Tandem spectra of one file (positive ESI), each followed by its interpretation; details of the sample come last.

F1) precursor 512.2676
476.248=8 C26H38NO5S+ (loss of 2 H2O)
462.264=9
384.278=9
351.228=16 C24H31O2+
337.253=11
333.219=26 C24H29O+
227.140=19 C16H19O+
223.150=7
215.138=7
210.136=15
209.132=100 C16H17+
208.057=8
199.148=10 C15H19+
126.021=20 C2H8NO3S+
Result: Likely formula C26H41NO7S ([M+H]+, ion C26H42NO7S+). Class: Steroids and steroid derivatives. Confidence 0.74. It comes off at 235 s.
Ranked candidates for C26H41NO7S [M+H]+: CC(CCC(=O)NCCS(=O)(=O)O)C1CCC2C3C(O)CC4=CC(=O)CCC4(C)C3CC(O)C12C (in silico) 0.11; none of these 0.89

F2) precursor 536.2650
536.259=18 precursor
534.219=7
519.258=6
518.256=21 C26H41NNaO6S+ (loss of H2O)
501.242=5
500.243=14
478.263=4
412.250=21
411.249=83
394.247=4
393.238=15
375.226=5
335.236=7
148.004=100
Result: Tentatively CC(CCC(=O)NCCS(=O)(=O)O)C1CCC2C3C(O)CC4CC(O)CCC4(C)C3CC(=O)C12C or a related isomer (C26H43NO7S, [M+Na]+). Class: Steroids and steroid derivatives. Confidence 0.61. It comes off at 240 s.

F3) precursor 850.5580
784.557=8
783.583=13
783.556=12 C44H80O9P+ (loss of C3HNO)
782.564=30
724.488=12 C40H71NO8P+
723.503=16
600.510=5
600.427=6
599.504=22 C39H67O4+
578.517=6
577.525=8 C34H74O4P+
185.075=7
184.072=100
146.982=40
Result: Ion formula probably C47H81NO10P+. Confidence 0.53. It comes off at 471 s.

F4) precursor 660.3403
481.285=4
480.277=16 C26H42NO5S+
464.270=12
463.271=28
462.266=100
355.263=6
338.260=6
337.250=26 C24H33O+
319.244=8
241.195=5 C18H25+
227.178=7 C17H23+
213.163=5 C16H21+
208.062=12 C7H14NO4S+
126.022=14 C2H8NO3S+
Result: Ion formula probably C32H54NO11S+. Confidence 0.63. It comes off at 261 s.

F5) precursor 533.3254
531.320=17
502.273=12
480.262=14
463.267=28
462.265=100 C26H40NO4S+ (loss of H9NO3)
337.248=57
319.243=14
227.151=17
211.146=11
209.136=15
208.061=14
183.120=10 C11H19S+
148.004=14
126.026=17
Result: Tentatively Taurocholic acid, CC(CCC(=O)NCCS(=O)(=O)O)C1CCC2C3C(O)CC4CC(O)CCC4(C)C3CC(O)C12C (C26H45NO7S, [M+NH4]+). Class: Steroids and steroid derivatives. Confidence 0.69. It comes off at 268 s.
Ranked candidates for C26H45NO7S [M+NH4]+: Taurocholic acid, CC(CCC(=O)NCCS(=O)(=O)O)C1CCC2C3C(O)CC4CC(O)CCC4(C)C3CC(O)C12C 0.69; CC(CCC(=O)NCCS(=O)(=O)O)C1CCC2C3(O)CCC4CC(O)CCC4(C)C3CC(O)C12C 0.12; none of these 0.19

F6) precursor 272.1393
272.137=12 precursor
218.068=2
217.061=12
199.048=4 C11H7N2O2+ (loss of C4H11N)
190.072=4
189.066=25 C10H9N2O2+ (loss of C5H9N)
189.036=3
173.071=5 C10H9N2O+ (loss of C5H9NO)
171.053=9 C10H7N2O+
144.063=12
143.060=100 C9H7N2+
117.053=3
116.049=26 C8H6N+
104.049=2
Result: Ion formula probably C15H18N3O2+. This scan alone may not settle the call. Confidence 0.80. It comes off at 245 s.

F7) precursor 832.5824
832.583=11 precursor
774.515=6
773.497=8
651.530=3
651.450=3
650.516=9
649.517=20
627.532=4 C41H71O4+
489.228=2
341.303=3
185.076=3
184.074=100
146.982=23
Result: Likely the lipid PC 40:7 (C48H82NO8P, [M+H]+). This scan alone may not settle the call. Confidence 0.76. It comes off at 451 s.

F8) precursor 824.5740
822.561=6
764.485=4
763.487=7
762.491=4
761.474=5
657.506=2
640.503=5
639.492=14
638.482=6
637.477=7 C34H70O8P+
625.516=3
185.073=8
184.073=100
146.982=16
Result: Tentatively the lipid PC 38:5;O (C46H82NO9P, [M+H]+). This scan alone may not settle the call. Confidence 0.69. It comes off at 488 s.

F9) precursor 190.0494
163.058=12
162.055=100 C9H8NO2+ (loss of CO)
162.003=3
144.046=13 C9H6NO+ (loss of CH2O2)
134.060=4
132.972=2
116.048=11 C8H6N+ (loss of C2H2O3)
Result: Likely Kynurenic acid, O=C(O)c1cc(=O)c2ccccc2[nH]1 (C10H7NO3, [M+H]+). Class: Quinolines and derivatives. Confidence 0.80. It comes off at 84 s.
Ranked candidates for C10H7NO3 [M+H]+: Kynurenic acid, O=C(O)c1cc(=O)c2ccccc2[nH]1 0.80; 8-hydroxy-2-quinolinecarboxylic acid, O=C(O)c1ccc2cccc(O)c2n1 0.05; none of these 0.15

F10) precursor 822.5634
822.561=6 precursor
820.547=5
764.489=4 C42H71NO9P+ (loss of C4H10)
763.490=7 C43H72O9P+ (loss of C3H9N)
762.483=4
761.480=8
640.502=8
639.492=18
638.491=6
637.480=15
186.077=4
185.076=9
184.074=100
146.982=13 C4H4O4P+
Result: Tentatively the lipid PC 38:6;O (C46H80NO9P, [M+H]+). Confidence 0.54. It comes off at 486 s.

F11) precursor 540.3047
540.306=5 precursor
538.243=2
524.308=4
483.244=4 C23H41NaO7P+ (loss of C3H7N)
482.236=16
481.230=64 C23H39NaO7P+ (loss of C3H9N)
481.119=4
336.259=4
335.258=13
185.079=3
184.072=100
146.981=15 C2H5NaO4P+
124.998=5
104.107=40 C5H14NO+
Result: Ion formula probably C26H48NNaO7P+. Confidence 0.63. It comes off at 331 s.

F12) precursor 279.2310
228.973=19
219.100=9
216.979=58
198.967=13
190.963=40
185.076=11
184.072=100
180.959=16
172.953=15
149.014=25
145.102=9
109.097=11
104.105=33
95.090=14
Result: No confident match or formula. It comes off at 364 s.

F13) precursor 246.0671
230.053=15
229.061=7
228.057=20 C14H11ClN+ (loss of H2O)
194.093=16
193.090=100
192.082=5 C14H10N+ (loss of H3ClO)
170.018=5
168.021=24 C8H7ClNO+ (piece *C(=O)c1cc(Cl)ccc1NC)
166.010=3
140.027=9 C7H7ClN+ (piece *c1cc(Cl)ccc1NC)
133.051=4
127.012=4
125.016=10 C7H6Cl+ chlorobenzyl
105.031=7
Result: Likely [5-chloro-2-(methylamino)phenyl]-phenylmethanone, CNc1ccc(Cl)cc1C(=O)c1ccccc1 (C14H12ClNO, [M+H]+). Confidence 0.71. It comes off at 367 s.
Ranked candidates for C14H12ClNO [M+H]+: [5-chloro-2-(methylamino)phenyl]-phenylmethanone, CNc1ccc(Cl)cc1C(=O)c1ccccc1 0.71; none of these 0.29

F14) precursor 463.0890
290.061=4
289.058=22 C11H14ClN2O5+
288.056=17 C19H11ClN+
287.058=100 C15H12ClN2O2+
259.060=2
224.091=2
156.022=3
Result: Likely formula C21H19ClN2O8 ([M+H]+, ion C21H20ClN2O8+). Confidence 0.76. It comes off at 221 s.
Ranked candidates for C21H19ClN2O8 [M+H]+: Oxazepam glucuronide, O=C1Nc2ccc(Cl)cc2C(c2ccccc2)=NC1OC1OC(C(=O)O)C(O)C(O)C1O 0.26; none of these 0.74

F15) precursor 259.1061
218.064=7
217.061=71 C11H9N2O3+ (loss of C3H6)
199.050=4 C11H7N2O2+ (loss of C3H8O)
190.070=5
189.066=37 C10H9N2O2+ (loss of C4H6O)
173.069=7 C10H9N2O+ (loss of C4H6O2)
172.056=3
171.055=17 C10H7N2O+ (loss of C4H8O2)
144.064=11
143.060=100 C9H7N2+
117.051=3
116.049=33 C8H6N+
Result: Ion formula probably C14H15N2O3+. Confidence 0.62. It comes off at 288 s.

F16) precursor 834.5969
834.597=10
832.593=6
776.539=5
775.512=9
774.504=7
773.518=7
652.538=10
651.513=11
650.513=11
649.519=21
629.549=6 C41H73O4+
185.075=5
184.074=100
146.982=48
Result: Likely the lipid PC 40:6 (C48H84NO8P, [M+H]+). Confidence 0.82. It comes off at 500 s.

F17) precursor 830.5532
830.553=16 precursor
774.514=4
773.491=9 C39H75NaO11P+ (loss of C3H7N)
772.486=14
772.349=3
771.477=20 C39H73NaO11P+ (loss of C3H9N)
771.348=4
650.502=4
649.515=15
648.486=19
647.479=48
185.080=6 C9H13O4+
184.074=100
146.983=14
Result: Ion formula probably C42H82NNaO11P+. Confidence 0.81. It comes off at 406 s.

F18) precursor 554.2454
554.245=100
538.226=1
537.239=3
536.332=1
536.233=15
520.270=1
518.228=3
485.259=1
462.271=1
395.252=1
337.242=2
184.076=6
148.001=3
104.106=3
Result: Mass differences fit H2O to 536.233, 2 H2O to 518.228. Low-mass fragments fit 104.106 C5H14NO+. Possible markers: 104.106 (choline). Formula candidates: C27H37N3NaO8+ (score 0.27, explains 85%). It comes off at 258 s.

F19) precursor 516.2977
478.258=18
461.258=11 C23H41O7S+ (loss of C3H5N)
460.249=25
353.245=34 C24H33O2+
336.240=31
335.236=100
317.224=28 C24H29+
253.160=20
235.146=13 C18H19+
227.142=40 C16H19O+
209.131=13 C16H17+
208.064=11 C7H14NO4S+
199.148=12 C15H19+
126.022=17 C2H8NO3S+
Result: [M+H]+ of C26H45NO7S; probably Taurocholic acid, CC(CCC(=O)NCCS(=O)(=O)O)C1CCC2C3C(O)CC4CC(O)CCC4(C)C3CC(O)C12C or a near isomer. Class: Steroids and steroid derivatives. Confidence 0.83. It comes off at 239 s.
Ranked candidates for C26H45NO7S [M+H]+: Taurocholic acid, CC(CCC(=O)NCCS(=O)(=O)O)C1CCC2C3C(O)CC4CC(O)CCC4(C)C3CC(O)C12C 0.06; CC(CCC(=O)NCCS(=O)(=O)O)C1CCC2C3(O)CCC4CC(O)CCC4(C)C3CC(O)C12C 0.06; CC(CCC(=O)O)C1CCC2C3C(O)CC4CC(O)CC(S(=O)(=O)CCN)C4(C)C3CC(O)C12C 0.06; none of these 0.82

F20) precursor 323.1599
182.081=14 C9H12NO3+
165.077=10
164.071=100 C9H10NO2+
137.080=3
136.075=36 C8H10NO+
124.074=22 C7H10NO+
122.063=2
Result: Ion formula probably C16H23N2O5+. Confidence 0.51. It comes off at 183 s.

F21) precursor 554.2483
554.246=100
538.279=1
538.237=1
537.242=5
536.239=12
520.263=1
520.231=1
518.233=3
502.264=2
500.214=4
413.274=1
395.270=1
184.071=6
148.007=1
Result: Mass differences fit H2O to 536.239, H2S to 520.263, 3 H2O to 500.214. It comes off at 257 s.

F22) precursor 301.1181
283.114=20
256.097=61 C15H14NO3+ (loss of CH3NO)
255.116=22
242.100=22
241.097=100 C14H13N2O2+ (loss of C2H4O2)
241.062=19 C13H9N2O3+ (loss of C3H8O)
240.092=22
228.097=17
227.120=20 C14H15N2O+ (loss of C2H2O3)
226.071=52
225.067=14 C13H9N2O2+ (loss of C3H8O2)
213.103=35 C13H13N2O+ (loss of C3H4O3)
212.095=27
198.080=14
Result: Likely formula C16H16N2O4 ([M+H]+, ion C16H17N2O4+). Confidence 0.72. It comes off at 198 s.

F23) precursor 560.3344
558.297=3
544.337=4
542.307=4
504.322=4
472.308=2
472.282=3
281.093=3
258.108=3
241.192=4
222.068=2
184.071=100
161.094=3
125.003=3
104.107=16 C5H14NO+
Result: Ion formula probably C28H51NO8P+. Class: Glycerophospholipids. Confidence 0.54. It comes off at 305 s.

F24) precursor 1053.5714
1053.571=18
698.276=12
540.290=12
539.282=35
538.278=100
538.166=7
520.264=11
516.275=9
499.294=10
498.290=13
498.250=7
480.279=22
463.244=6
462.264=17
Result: Composition C52H90N2NaO14S2+; not identified further. Much of the strong signal is not assigned to this ion. It comes off at 260 s.

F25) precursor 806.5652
806.573=7 precursor
751.526=7 C43H76O8P+ (loss of C3H5N)
750.510=7 C42H73NO8P+ (loss of C4H8)
749.512=16 C43H74O8P+ (loss of C3H7N)
747.504=6
627.534=10 C41H71O4+
626.521=9
625.515=26
623.503=11
605.551=5 C39H73O4+
603.535=14 C39H71O4+
184.073=100
164.994=5 C4H6O5P+
146.982=62
Result: Tentatively the lipid PC 38:6 (C46H80NO8P, [M+H]+). Confidence 0.61. It comes off at 438 s.

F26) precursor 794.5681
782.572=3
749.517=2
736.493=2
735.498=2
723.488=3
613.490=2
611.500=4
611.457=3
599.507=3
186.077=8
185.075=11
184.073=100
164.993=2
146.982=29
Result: Likely formula C45H80NO8P ([M+H]+, ion C45H81NO8P+). Class: Glycerophospholipids. This scan alone may not settle the call. Confidence 0.84. It comes off at 442 s.

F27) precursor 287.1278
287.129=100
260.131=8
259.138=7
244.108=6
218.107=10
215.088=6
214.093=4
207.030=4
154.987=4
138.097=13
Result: Ion formula probably C15H16FN4O+. It comes off at 147 s.

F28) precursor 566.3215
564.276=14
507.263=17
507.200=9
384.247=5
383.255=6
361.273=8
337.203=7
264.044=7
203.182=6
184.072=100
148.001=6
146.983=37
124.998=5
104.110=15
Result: Composition C28H50NNaO7P+; not identified further. Class: Glycerophospholipids. This scan alone may not settle the call. Confidence 0.95. It comes off at 343 s.

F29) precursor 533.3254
531.327=38
480.280=13 C26H42NO5S+ (loss of 2 H2O + NH3)
464.258=10
463.271=35
463.216=10
462.266=100 C26H40NO4S+ (loss of H9NO3)
406.313=23
337.254=44
319.233=13
227.177=8 C17H23+
208.066=18
171.117=10 C13H15+
159.117=8 C12H15+
126.021=14 C2H8NO3S+
Result: Tentatively Taurocholic acid, CC(CCC(=O)NCCS(=O)(=O)O)C1CCC2C3C(O)CC4CC(O)CCC4(C)C3CC(O)C12C (C26H45NO7S, [M+NH4]+). Class: Steroids and steroid derivatives. Confidence 0.55. It comes off at 266 s.
Ranked candidates for C26H45NO7S [M+NH4]+: Taurocholic acid, CC(CCC(=O)NCCS(=O)(=O)O)C1CCC2C3C(O)CC4CC(O)CCC4(C)C3CC(O)C12C 0.55; CC(CCC(=O)NCCS(=O)(=O)O)C1CCC2C3(O)CCC4CC(O)CCC4(C)C3CC(O)C12C 0.15; CC(CCC(=O)NCCS(=O)(=O)O)C1CCC2C3CC(O)C4CC(O)CCC4(C)C3CC(O)C12C 0.06; CC1CC(O)CC2CC(O)C3C(CC(O)C4(C)C(C(C)CCC(=O)NCCS(=O)(=O)O)CCC34)C12 0.05; none of these 0.19

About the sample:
Source given for the study: animalia
MS platform: maXis
Preparation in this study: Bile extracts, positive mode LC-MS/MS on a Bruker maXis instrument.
Method: positive mode LC-MS/MS, maXis
Material: bile
Data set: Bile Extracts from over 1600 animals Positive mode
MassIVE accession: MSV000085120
